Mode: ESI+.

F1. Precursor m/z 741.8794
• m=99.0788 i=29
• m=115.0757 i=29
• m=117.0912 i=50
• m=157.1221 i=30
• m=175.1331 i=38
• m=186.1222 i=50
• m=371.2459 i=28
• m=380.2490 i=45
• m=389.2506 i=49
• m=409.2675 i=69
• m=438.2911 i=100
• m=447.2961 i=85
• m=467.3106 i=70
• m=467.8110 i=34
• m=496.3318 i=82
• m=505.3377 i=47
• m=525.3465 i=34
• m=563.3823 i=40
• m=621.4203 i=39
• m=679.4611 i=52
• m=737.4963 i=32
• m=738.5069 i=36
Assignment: Small ions: 157.1221 C9H17O2+, 117.0912 C6H13O2+, 115.0757 C6H11O2+. Retention time: 669 s.

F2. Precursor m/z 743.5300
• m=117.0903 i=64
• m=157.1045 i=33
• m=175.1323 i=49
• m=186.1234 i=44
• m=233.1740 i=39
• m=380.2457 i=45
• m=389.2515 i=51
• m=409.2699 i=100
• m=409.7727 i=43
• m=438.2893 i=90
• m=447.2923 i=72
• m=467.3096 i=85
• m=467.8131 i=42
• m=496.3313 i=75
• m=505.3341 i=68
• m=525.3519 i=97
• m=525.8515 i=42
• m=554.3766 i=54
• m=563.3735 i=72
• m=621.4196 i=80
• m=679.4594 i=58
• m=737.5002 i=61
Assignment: No confident match or formula. Retention time: 675 s.

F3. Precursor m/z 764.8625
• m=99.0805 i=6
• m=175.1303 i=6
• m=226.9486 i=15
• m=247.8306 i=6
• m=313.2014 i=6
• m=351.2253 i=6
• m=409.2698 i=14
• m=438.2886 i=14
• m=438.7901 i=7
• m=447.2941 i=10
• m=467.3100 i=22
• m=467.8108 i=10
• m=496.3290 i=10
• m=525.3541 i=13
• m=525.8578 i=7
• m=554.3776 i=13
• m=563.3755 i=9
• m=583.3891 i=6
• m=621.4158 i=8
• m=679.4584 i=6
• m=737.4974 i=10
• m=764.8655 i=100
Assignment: Small ions: 99.0805 C6H11O+. Retention time: 708 s.

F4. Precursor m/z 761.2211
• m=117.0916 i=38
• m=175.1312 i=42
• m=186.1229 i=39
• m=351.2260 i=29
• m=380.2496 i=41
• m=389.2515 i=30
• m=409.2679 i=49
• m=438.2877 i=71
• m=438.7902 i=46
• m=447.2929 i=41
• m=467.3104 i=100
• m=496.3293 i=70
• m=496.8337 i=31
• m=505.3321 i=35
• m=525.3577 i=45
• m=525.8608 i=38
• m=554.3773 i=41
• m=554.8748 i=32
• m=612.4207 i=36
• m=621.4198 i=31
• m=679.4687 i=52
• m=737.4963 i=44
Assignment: Small ions: 117.0916 C6H13O2+. Retention time: 722 s.

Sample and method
Organism or sample type: Rattus norvegicus
Instrument: impact
This injection: material: cecal content; method: C18 reversed-phase UHPLC, positive mode, Bruker maXis Impact
Tags: GNPS, Metabolomics
